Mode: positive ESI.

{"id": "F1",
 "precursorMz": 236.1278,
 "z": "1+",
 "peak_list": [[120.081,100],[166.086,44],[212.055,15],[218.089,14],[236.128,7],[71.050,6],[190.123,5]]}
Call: [M+H]+ of C13H17NO3; best candidate, uncertain: Phe-C4:0, CCCC(=O)NC(Cc1ccccc1)C(=O)O. Class: Carboxylic acids and derivatives. Estimated probability 0.52. Elutes at 28.9 min.
Ranked candidates for C13H17NO3 [M+H]+: Phe-C4:0, CCCC(=O)NC(Cc1ccccc1)C(=O)O: 0.52; 2-(2-methylpropanoylamino)-3-phenylpropanoic acid, CC(C)C(=O)NC(Cc1ccccc1)C(=O)O: 0.18; none of these: 0.30

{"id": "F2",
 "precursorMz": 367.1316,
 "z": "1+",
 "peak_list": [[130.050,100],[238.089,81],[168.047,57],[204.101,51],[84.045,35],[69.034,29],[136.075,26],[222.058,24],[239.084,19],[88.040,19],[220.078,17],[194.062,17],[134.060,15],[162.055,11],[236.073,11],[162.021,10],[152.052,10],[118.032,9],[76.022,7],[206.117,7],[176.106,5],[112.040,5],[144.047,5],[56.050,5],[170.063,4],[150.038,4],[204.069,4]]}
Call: Tentative composition C17H23N2O5S+. Estimated probability 0.69. Elutes at 29.0 min.

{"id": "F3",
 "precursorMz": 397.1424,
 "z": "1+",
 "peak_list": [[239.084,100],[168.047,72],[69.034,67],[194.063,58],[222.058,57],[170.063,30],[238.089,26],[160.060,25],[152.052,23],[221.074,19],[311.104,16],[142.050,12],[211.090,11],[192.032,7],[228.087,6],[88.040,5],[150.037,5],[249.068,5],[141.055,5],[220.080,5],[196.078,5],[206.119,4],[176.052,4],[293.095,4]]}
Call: C18H25N2O6S+; most likely C18H24N2O6S as [M+H]+. No structure assigned. Estimated probability 0.82. Elutes at 29.3 min.

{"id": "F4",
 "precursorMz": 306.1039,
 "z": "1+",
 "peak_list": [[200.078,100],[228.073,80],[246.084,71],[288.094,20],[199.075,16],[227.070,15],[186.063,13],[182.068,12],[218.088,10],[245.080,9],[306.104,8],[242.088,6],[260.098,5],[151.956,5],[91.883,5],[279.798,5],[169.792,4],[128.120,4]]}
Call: Tentative composition C12H17N3NaO5+. Estimated probability 0.73. Elutes at 29.3 min.

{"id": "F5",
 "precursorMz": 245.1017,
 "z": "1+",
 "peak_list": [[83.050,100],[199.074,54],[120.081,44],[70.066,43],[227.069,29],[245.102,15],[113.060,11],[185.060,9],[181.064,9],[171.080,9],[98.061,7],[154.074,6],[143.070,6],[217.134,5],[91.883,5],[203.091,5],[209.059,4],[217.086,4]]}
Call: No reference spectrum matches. Candidate ion formulas, none certain: C12H13N4O2+ (score 0.13, explains 73%). Neutral losses: C5H8O4 to 113.060, C6H10O5 to 83.050. By mass alone: 120.081 C8H10N+, 113.060 C6H9O2+, 98.061 C5H8NO+, 83.050 C5H7O+, 70.066 C4H8N+. Elutes at 29.4 min.

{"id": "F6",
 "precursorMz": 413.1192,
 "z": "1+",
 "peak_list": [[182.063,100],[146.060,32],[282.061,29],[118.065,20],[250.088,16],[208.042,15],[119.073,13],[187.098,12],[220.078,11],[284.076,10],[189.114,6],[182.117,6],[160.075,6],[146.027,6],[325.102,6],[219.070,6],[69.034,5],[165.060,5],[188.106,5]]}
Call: Tentative composition C18H25N2O5S2+. Estimated probability 0.65. Elutes at 29.5 min.

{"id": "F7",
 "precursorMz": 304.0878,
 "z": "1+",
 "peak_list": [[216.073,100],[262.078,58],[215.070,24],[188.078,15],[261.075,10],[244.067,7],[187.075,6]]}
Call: Tentative composition C16H15O6+. What was isolated is the M+1 isotope of that ion. Elutes at 29.5 min.

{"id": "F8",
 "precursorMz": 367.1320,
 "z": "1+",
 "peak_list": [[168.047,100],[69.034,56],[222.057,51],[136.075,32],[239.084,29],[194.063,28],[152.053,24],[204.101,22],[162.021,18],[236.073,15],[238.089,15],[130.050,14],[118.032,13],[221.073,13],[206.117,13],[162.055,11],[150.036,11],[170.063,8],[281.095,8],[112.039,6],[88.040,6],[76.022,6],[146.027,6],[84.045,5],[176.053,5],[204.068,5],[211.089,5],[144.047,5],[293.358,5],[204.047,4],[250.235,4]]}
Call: Tentative composition C17H23N2O5S+. Estimated probability 0.67. Elutes at 29.8 min.

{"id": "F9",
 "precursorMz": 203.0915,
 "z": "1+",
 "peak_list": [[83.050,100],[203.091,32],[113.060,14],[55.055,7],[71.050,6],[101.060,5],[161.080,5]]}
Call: C9H15O5+; most likely C9H14O5 as [M+H]+. No structure assigned. Class: Carboxylic acids and derivatives. Estimated probability 0.74. Elutes at 30.1 min.
Ranked candidates: CC(=O)OCC12COC(C)(OC1)OC2 as [M+H]+: 0.11; [3-(acetyloxymethyl)oxetan-3-yl]methyl acetate, CC(=O)OCC1(COC(C)=O)COC1 as [M+H]+: 0.11; CC(=O)OCC(CO)(CO)COC(C)=O as [M+H-H2O]+: 0.10; none of these: 0.68

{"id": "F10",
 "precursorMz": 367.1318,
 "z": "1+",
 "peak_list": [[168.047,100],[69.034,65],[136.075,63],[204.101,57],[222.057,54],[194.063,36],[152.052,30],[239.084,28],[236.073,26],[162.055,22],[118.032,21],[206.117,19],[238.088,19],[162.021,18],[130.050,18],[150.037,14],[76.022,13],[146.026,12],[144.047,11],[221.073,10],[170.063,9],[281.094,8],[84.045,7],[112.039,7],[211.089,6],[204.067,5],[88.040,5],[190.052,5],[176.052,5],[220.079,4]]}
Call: Tentative composition C17H23N2O5S+. Estimated probability 0.67. Elutes at 30.3 min.

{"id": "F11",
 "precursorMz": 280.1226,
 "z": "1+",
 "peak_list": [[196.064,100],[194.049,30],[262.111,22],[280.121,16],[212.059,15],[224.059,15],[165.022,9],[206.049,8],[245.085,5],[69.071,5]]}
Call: Tentative composition C12H18N5OS+. Estimated probability 0.67. Elutes at 30.5 min.
Ranked candidates for C12H17N5OS [M+H]+: CSc1nc(N(C)CC=C(C)CO)c2[nH]cnc2n1 (in silico): 0.17; none of these: 0.83

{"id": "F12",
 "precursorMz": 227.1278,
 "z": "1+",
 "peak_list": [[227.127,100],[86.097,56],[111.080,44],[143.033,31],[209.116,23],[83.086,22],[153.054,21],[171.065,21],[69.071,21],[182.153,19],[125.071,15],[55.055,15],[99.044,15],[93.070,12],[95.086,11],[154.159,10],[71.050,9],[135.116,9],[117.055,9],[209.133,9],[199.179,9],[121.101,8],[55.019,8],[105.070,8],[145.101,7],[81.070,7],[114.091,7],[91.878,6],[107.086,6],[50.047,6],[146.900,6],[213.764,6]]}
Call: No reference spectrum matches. No confident formula. Neutral losses: H2O to 209.116, C4H8 to 171.065, C5H8O4 to 95.086, C6H10O4 to 81.070. By mass alone: 111.080 C7H11O+, 95.086 C7H11+, 93.070 C7H9+, 86.097 C5H12N+, 83.086 C6H11+, 71.050 C4H7O+, 69.071 C5H9+, 55.055 C4H7+. Elutes at 30.9 min.

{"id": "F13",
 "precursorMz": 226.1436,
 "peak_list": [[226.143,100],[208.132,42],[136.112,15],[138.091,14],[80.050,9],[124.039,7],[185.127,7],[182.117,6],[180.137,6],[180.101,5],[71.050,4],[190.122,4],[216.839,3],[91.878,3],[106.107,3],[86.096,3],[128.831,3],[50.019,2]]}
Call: C12H20NO3+; most likely C12H19NO3 as [M+H]+. No structure assigned. A better scan would help confirm this. Estimated probability 0.84. Elutes at 31.0 min.

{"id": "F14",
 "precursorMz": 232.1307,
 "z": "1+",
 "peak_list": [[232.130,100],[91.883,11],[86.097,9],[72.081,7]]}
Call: Tentative composition C12H19NNaO2+. Estimated probability 0.51. Elutes at 31.0 min.
Ranked candidates for C12H19NO2 [M+Na]+: N,N-Dimethylhomoveratrylamine, COc1ccc(CCN(C)C)cc1OC: 0.37; 2-(2-methoxy-4-methylphenoxy)-N,N-dimethylethanamine, COc1cc(C)ccc1OCCN(C)C: 0.04; none of these: 0.59

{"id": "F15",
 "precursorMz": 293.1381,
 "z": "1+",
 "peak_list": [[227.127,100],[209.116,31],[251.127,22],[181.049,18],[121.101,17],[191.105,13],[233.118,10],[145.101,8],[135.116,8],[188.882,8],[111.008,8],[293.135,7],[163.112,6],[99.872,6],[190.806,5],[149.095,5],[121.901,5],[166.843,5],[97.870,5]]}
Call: C16H21O5+; most likely C16H20O5 as [M+H]+. No structure assigned. Estimated probability 0.87. Elutes at 31.1 min.

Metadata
Organism: Streptomyces coelicolor
MS platform: Diones UltiMate 3000
Preparation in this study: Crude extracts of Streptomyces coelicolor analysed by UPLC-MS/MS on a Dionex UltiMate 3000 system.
Study: Streptomyces data August 2019
MassIVE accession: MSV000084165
